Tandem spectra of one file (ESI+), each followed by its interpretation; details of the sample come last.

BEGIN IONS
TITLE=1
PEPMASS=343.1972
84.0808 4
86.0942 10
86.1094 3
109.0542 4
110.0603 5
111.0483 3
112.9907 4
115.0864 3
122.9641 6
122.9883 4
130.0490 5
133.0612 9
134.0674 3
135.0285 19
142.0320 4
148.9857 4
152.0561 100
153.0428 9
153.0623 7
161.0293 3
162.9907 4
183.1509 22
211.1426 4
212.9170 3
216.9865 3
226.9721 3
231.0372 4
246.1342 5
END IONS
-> Low-mass fragments fit 130.0490 C5H8NO3+, 110.0603 C6H8NO+. It comes off at 66 s.

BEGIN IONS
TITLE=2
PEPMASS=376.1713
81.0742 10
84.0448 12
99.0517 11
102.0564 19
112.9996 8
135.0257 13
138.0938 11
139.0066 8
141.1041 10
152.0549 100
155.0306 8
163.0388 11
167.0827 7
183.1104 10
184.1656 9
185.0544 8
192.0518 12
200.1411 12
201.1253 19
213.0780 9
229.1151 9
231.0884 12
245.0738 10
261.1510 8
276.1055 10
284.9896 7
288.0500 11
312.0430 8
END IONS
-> Mass differences fit C6H8O6 to 200.1411. Low-mass fragments fit 84.0448 C4H6NO+. It comes off at 140 s.

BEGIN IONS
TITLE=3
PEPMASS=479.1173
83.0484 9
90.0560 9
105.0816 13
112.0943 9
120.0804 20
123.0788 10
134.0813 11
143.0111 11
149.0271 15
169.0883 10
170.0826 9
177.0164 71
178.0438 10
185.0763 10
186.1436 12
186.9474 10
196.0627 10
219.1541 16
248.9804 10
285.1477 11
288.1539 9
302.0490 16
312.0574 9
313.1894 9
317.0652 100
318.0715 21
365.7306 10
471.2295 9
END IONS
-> Mass differences fit C6H10O5 to 317.0652. Low-mass fragments fit 134.0813 C5H12NO3+, 120.0804 C8H10N+. Possible markers: 120.0804 (phenylalanine immonium). It comes off at 270 s.

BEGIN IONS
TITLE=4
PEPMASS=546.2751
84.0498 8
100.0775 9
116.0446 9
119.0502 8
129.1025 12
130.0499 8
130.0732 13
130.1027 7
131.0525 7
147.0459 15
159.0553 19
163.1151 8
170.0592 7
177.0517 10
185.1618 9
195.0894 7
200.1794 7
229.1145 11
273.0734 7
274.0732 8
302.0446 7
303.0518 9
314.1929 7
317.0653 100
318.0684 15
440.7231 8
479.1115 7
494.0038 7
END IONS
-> Low-mass fragments fit 130.0499 C5H8NO3+, 129.1025 C6H13N2O+. It comes off at 288 s.

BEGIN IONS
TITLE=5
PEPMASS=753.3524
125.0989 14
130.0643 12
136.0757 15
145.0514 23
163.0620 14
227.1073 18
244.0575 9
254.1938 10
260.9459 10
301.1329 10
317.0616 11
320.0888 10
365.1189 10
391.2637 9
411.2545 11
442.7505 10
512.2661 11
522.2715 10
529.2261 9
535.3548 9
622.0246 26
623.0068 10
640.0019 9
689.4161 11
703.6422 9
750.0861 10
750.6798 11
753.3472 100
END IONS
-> Ion formula probably C32H58NaO18+. This ion alone may not settle the call. It comes off at 371 s.

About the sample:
Sample origin: Solanum tuberosum
Acquired on: maXis Impact
This injection: material: potato tuber; flesh color: Purple; strain: All Blue; treatment: raw (unprocessed); method: C18 reversed-phase, positive polarity, maXis Impact
Data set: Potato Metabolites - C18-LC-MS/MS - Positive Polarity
